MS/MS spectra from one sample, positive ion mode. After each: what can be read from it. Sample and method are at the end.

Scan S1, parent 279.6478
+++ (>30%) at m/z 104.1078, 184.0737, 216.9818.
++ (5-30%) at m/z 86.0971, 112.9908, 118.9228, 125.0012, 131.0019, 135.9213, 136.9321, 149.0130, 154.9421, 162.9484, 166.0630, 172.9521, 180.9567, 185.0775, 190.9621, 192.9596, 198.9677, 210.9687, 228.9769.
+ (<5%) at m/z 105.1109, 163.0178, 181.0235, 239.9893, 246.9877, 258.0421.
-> No confident formula. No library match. Elutes at 414 s.

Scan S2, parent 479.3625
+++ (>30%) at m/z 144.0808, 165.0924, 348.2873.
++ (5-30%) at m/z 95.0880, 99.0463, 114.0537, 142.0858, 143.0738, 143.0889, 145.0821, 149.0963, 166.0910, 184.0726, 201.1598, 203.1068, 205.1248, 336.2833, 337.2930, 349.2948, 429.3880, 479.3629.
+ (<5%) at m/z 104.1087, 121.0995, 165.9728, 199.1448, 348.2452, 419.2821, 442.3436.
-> By mass alone: 149.0963 C10H13O+, 144.0808 C10H10N+. No confident formula. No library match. Elutes at 429 s.

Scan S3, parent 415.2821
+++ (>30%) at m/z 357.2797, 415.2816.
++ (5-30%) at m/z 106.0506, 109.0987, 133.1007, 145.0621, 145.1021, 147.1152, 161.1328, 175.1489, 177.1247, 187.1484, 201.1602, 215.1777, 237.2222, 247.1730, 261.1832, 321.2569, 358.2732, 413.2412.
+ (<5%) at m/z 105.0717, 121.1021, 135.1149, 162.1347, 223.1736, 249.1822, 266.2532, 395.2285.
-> [M+Na]+ of C24H40O4; probably ChenoDeoxyCholic acid, CC(CCC(=O)O)C1CCC2C3C(O)CC4CC(O)CCC4(C)C3CCC12C or a near isomer. Likely class: Steroids and steroid derivatives. Elutes at 407 s.
Peak formulas, by exact mass: m/z 415.2816 precursor | m/z 357.2797 C24H37O2+ loss of H3NaO2 | m/z 261.1832 C15H26NaO2+ | m/z 249.1822 C14H26NaO2+ | m/z 237.2222 C16H29O+ | m/z 187.1484 C14H19+ | m/z 177.1247 C10H18NaO+ | m/z 175.1489 C13H19+ | m/z 161.1328 C12H17+ | m/z 145.1021 C11H13+ | m/z 145.0621 C8H10NaO+ | m/z 133.1007 C10H13+ | m/z 121.1021 C9H13+
Ranked candidates for C24H40O4 [M+Na]+: 20% Deoxycholic acid, CC(CCC(=O)O)C1CCC2C3CCC4CC(O)CCC4(C)C3CC(O)C12C | 6% CC(CCC(=O)O)C1CCC2C3CCC4CC(O)CCC4(C)C3C(O)CC12C | 6% ChenoDeoxyCholic acid, CC(CCC(=O)O)C1CCC2C3C(O)CC4CC(O)CCC4(C)C3CCC12C | 5% Isodeoxycholic acid, CC(CCC(=O)O)C1CCC2C3C(O)CC4CCCCC4(C)C3CC(O)C12C | 4% 11beta,12beta-Dihydroxy-5beta-cholan-24-oic Acid, CC(CCC(=O)O)C1CCC2C3CCC4CCCCC4(C)C3C(O)C(O)C12C | 59% not listed

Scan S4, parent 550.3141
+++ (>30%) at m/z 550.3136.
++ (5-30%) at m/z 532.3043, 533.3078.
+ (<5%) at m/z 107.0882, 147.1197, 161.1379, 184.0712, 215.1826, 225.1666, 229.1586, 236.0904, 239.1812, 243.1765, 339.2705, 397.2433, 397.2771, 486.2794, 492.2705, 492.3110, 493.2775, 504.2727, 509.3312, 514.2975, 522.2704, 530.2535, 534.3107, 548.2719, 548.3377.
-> Ion C31H45NNaO6+, likely [M+Na]+ of C31H45NO6; structure open. Likely class: Steroids and steroid derivatives. A better scan would help confirm this. Elutes at 430 s.
Peak formulas, by exact mass: m/z 550.3136 precursor | m/z 532.3043 C31H43NNaO5+ loss of H2O | m/z 236.0904 C10H15NNaO4+
Ranked candidates for C31H45NO6 [M+Na]+: 10% CC(CCC(=O)Nc1ccc(O)c(C(=O)O)c1)C1CCC2C3C(O)CC4CC(O)CCC4(C)C3CCC12C | 10% CC(CCC(=O)Nc1ccc(O)c(C(=O)O)c1)C1CCC2C3CCC4CC(O)CCC4(C)C3CC(O)C12C (in silico) | 3% CC(CCC(=O)c1ccc(O)c(C(=O)O)c1N)C1CCC2C3C(O)CC4CC(O)CCC4(C)C3CCC12C | 77% not listed

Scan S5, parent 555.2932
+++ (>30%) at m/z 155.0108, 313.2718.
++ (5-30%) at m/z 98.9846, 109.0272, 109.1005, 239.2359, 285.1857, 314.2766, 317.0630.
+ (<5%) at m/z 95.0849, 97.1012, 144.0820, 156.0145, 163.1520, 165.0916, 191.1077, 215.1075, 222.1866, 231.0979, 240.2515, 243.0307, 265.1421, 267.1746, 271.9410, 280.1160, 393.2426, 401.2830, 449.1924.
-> A weak lead: LPI 16:0, C25H49O12P, [M+H-H2O]+. Elutes at 411 s.
Peak formulas, by exact mass: m/z 317.0630 C9H18O10P+ | m/z 285.1857 C19H25O2+ | m/z 267.1746 C19H23O+ | m/z 155.0108 C3H8O5P+ | m/z 109.1005 C8H13+ | m/z 98.9846 H4O4P+ | m/z 95.0849 C7H11+

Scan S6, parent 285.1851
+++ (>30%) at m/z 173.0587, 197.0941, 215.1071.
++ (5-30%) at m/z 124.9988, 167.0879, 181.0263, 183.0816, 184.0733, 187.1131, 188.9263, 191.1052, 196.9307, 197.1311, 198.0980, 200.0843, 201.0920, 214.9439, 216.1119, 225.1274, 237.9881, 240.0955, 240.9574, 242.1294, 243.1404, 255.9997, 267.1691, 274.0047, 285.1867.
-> The ion is C19H25O2+. Elutes at 413 s.

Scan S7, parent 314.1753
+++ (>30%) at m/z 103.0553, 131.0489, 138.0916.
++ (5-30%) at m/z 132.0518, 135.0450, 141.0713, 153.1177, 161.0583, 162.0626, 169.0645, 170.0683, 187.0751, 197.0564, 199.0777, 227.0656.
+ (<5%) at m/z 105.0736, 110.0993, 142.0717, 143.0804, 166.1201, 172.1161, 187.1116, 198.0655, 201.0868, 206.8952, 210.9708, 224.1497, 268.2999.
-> The ion is C19H24NO3+. Likely class: Benzodioxoles. A better scan would help confirm this. Elutes at 403 s.
Peak formulas, by exact mass: m/z 187.0751 C12H11O2+ | m/z 169.0645 C12H9O+ | m/z 138.0916 C8H12NO+ | m/z 135.0450 C8H7O2+ | m/z 131.0489 C9H7O+ | m/z 103.0553 C8H7+

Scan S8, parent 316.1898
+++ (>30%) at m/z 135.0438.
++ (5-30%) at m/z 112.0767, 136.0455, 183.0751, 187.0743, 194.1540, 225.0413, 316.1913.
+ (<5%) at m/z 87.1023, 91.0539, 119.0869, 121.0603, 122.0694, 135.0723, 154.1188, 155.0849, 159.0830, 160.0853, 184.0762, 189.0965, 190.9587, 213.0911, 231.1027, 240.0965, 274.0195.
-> Ion C19H26NO3+, likely [M+H]+ of C19H25NO3; structure open. A better scan would help confirm this. Elutes at 425 s.
Peak formulas, by exact mass: m/z 316.1913 precursor | m/z 194.1540 C12H20NO+ | m/z 135.0438 C8H7O2+ | m/z 112.0767 C6H10NO+

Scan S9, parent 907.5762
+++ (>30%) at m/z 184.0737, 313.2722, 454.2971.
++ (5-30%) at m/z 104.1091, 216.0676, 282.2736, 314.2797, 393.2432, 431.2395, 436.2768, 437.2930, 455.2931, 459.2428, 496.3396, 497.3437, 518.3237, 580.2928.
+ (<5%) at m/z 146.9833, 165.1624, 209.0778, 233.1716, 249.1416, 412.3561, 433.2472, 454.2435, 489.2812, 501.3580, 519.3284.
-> The ion is C42H89N2O14P2+. Likely class: Glycerophospholipids. Elutes at 425 s.
Peak formulas, by exact mass: m/z 496.3396 C24H51NO7P+ | m/z 454.2971 C28H40NO4+ | m/z 437.2930 C24H42N2O3P+ | m/z 412.3561 C28H46NO+ | m/z 184.0737 C5H15NO4P+

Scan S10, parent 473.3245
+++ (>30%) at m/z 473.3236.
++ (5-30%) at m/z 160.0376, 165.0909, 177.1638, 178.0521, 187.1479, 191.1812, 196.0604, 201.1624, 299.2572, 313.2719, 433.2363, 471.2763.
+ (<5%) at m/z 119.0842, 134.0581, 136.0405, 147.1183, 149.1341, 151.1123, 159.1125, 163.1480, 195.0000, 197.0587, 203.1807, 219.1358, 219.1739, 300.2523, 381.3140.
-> By mass alone: 163.1480 C12H19+, 151.1123 C10H15O+. No confident formula. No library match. Elutes at 422 s.

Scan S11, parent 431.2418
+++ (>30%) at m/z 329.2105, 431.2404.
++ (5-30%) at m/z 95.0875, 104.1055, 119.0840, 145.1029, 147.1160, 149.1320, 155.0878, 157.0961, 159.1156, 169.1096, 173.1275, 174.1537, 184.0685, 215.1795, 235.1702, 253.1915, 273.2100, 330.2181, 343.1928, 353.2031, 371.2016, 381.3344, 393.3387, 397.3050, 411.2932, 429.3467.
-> Tentative composition C23H36NaO6+. A better scan would help confirm this. Elutes at 417 s.

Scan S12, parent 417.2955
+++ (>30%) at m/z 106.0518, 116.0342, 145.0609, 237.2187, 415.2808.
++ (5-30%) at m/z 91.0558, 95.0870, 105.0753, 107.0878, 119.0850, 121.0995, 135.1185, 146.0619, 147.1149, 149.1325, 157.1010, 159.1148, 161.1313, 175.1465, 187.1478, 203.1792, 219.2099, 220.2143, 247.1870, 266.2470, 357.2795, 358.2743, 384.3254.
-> The ion is C21H41N2O6+. A better scan would help confirm this. Elutes at 409 s.

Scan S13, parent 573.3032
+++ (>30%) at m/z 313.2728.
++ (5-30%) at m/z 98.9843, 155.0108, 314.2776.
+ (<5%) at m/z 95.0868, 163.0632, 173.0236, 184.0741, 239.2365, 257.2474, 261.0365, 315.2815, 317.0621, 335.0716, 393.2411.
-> Likely the lipid LPI 16:0 (C25H49O12P, [M+H]+). Elutes at 410 s.
Peak formulas, by exact mass: m/z 313.2728 C19H37O3+ | m/z 239.2365 C16H31O+ | m/z 155.0108 C3H8O5P+ | m/z 98.9843 H4O4P+

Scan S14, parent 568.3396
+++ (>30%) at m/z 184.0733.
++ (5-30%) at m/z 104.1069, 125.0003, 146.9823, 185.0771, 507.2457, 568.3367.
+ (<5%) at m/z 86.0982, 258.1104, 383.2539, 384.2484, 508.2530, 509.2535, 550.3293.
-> A weak lead: LPC 22:6, C30H50NO7P, [M+H]+. Elutes at 418 s.
Peak formulas, by exact mass: m/z 568.3367 precursor | m/z 184.0733 C5H15NO4P+ | m/z 125.0003 C2H6O4P+ | m/z 104.1069 C5H14NO+

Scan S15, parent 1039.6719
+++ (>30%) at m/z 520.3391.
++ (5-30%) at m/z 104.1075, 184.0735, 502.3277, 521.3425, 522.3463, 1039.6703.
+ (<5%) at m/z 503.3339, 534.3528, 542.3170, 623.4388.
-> Tentative composition C52H101N2O14P2+. Much of the strong signal is not assigned to this ion. Elutes at 414 s.

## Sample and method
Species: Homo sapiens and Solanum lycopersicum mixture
Instrument: maXis
Preparation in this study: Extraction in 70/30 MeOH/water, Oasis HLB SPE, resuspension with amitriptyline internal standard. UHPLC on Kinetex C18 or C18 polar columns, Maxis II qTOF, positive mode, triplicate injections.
Serum percent: 25
Material: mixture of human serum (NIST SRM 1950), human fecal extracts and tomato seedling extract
Extract: 70/30 methanol/water, SPE Oasis HLB
Title: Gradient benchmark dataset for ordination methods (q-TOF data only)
